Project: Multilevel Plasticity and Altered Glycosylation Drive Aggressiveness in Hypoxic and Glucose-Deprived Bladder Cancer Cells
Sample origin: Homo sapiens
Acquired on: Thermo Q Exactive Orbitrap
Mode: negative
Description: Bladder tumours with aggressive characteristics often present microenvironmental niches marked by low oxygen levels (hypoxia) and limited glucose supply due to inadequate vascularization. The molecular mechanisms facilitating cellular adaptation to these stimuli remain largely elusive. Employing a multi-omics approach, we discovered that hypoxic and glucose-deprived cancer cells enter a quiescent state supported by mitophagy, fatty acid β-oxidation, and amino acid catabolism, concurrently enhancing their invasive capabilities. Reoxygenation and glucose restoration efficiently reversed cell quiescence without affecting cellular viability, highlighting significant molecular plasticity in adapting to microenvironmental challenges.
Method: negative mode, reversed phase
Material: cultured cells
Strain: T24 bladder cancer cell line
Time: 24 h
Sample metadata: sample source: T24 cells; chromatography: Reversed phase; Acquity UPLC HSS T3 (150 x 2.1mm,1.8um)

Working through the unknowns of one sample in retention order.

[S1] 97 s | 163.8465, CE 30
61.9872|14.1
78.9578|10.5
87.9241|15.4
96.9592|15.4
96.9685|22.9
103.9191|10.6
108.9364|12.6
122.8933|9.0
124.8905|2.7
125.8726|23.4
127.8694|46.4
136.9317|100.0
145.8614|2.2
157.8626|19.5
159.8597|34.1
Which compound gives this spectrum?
Reads as inorganic or metal-containing ion.

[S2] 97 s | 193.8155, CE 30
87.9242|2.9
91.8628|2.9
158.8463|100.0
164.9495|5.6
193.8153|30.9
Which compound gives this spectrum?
Reads as inorganic or metal-containing ion.

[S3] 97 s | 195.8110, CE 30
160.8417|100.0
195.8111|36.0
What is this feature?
Reads as inorganic or metal-containing ion.

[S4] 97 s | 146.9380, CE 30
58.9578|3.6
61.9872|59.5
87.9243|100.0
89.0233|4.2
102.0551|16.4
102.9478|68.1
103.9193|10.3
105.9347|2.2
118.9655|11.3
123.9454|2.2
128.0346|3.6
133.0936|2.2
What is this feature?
Reads as inorganic or metal-containing ion.

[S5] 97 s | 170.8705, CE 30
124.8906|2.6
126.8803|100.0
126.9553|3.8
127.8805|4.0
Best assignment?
Reads as inorganic or metal-containing ion.

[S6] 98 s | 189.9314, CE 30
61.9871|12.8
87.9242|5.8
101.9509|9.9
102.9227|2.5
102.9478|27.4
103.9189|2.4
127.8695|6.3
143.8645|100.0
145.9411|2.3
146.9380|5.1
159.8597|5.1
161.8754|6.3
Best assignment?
Reads as inorganic or metal-containing ion. The spectrum may be mixed.

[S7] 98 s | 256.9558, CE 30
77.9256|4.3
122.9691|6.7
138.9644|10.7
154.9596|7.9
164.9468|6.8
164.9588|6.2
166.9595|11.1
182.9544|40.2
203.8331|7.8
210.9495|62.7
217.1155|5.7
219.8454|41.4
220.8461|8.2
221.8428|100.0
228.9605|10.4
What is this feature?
Reads as inorganic or metal-containing ion.

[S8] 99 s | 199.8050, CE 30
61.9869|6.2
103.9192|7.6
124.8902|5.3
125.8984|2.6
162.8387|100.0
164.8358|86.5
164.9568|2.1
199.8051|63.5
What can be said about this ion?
Reads as inorganic or metal-containing ion. This scan alone may not settle the call.

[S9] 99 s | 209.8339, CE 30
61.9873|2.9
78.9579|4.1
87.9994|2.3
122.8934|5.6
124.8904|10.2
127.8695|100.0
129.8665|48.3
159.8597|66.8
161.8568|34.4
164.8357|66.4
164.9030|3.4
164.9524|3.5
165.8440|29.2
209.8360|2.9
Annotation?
Reads as inorganic or metal-containing ion.

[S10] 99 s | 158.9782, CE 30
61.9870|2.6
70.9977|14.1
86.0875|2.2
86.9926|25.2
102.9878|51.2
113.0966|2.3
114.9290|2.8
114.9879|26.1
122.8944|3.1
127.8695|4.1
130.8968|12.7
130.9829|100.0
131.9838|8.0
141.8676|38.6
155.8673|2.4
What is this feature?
Reads as magnesium adduct ion (MgC3H3O6-). This scan alone may not settle the call. The spectrum may be mixed.

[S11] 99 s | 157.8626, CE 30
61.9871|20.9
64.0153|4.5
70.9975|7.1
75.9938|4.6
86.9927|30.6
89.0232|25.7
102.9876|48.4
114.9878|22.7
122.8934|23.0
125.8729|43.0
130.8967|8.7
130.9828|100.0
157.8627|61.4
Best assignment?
Reads as inorganic or metal-containing ion. This scan alone may not settle the call.

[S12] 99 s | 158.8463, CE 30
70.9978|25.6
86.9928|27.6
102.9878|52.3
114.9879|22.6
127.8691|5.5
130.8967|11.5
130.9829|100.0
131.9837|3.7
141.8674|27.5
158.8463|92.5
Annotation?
Reads as inorganic or metal-containing ion. The spectrum may be mixed.

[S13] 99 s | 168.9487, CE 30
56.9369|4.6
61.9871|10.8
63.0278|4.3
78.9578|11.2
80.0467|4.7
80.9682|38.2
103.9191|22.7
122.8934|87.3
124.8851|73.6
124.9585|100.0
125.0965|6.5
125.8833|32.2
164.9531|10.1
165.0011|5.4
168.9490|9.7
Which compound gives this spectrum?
Reads as inorganic or metal-containing ion.

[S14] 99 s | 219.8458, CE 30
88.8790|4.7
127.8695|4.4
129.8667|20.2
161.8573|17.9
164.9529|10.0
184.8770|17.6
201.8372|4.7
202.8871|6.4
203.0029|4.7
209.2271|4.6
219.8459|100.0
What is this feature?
Reads as inorganic or metal-containing ion.

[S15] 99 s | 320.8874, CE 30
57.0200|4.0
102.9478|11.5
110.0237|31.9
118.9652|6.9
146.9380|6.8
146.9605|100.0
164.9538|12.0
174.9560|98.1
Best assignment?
Reads as inorganic or metal-containing ion.

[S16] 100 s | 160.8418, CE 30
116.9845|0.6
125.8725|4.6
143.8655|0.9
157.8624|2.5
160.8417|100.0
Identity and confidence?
Reads as inorganic or metal-containing ion.

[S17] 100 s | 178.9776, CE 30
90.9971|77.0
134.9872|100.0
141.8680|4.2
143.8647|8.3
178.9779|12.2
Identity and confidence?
Reads as inorganic or metal-containing ion.

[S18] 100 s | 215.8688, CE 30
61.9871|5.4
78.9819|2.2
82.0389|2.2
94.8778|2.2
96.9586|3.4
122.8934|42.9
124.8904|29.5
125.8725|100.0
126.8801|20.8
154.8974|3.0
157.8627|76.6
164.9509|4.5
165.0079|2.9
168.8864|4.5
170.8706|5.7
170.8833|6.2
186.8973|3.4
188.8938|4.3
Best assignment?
Reads as inorganic or metal-containing ion.

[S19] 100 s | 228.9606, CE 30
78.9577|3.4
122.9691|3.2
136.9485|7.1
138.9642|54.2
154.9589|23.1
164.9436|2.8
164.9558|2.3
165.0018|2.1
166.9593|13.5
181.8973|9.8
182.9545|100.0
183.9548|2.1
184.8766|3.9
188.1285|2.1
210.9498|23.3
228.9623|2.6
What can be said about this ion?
Reads as inorganic or metal-containing ion.

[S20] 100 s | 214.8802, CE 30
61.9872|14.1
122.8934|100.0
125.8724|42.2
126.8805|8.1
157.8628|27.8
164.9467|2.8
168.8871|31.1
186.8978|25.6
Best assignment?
Reads as inorganic or metal-containing ion.

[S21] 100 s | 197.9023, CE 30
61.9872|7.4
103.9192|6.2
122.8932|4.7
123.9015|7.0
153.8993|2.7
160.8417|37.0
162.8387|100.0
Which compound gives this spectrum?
Reads as inorganic or metal-containing ion. The spectrum may be mixed.

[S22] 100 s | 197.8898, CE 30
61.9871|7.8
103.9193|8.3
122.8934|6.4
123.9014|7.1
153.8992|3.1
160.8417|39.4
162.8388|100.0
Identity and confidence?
Reads as inorganic or metal-containing ion. The spectrum may be mixed.

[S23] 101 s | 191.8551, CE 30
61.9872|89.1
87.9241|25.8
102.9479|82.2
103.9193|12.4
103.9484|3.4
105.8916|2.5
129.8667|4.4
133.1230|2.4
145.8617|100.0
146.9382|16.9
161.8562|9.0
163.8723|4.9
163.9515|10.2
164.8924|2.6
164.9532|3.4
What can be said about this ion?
Reads as inorganic or metal-containing ion. The spectrum may be mixed.

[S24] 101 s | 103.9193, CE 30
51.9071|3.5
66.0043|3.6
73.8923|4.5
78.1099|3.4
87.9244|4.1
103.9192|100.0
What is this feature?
Reads as inorganic or metal-containing ion.

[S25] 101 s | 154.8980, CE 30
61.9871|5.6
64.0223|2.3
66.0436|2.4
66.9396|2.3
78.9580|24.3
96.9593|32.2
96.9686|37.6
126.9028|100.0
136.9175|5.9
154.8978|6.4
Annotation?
Reads as inorganic or metal-containing ion.
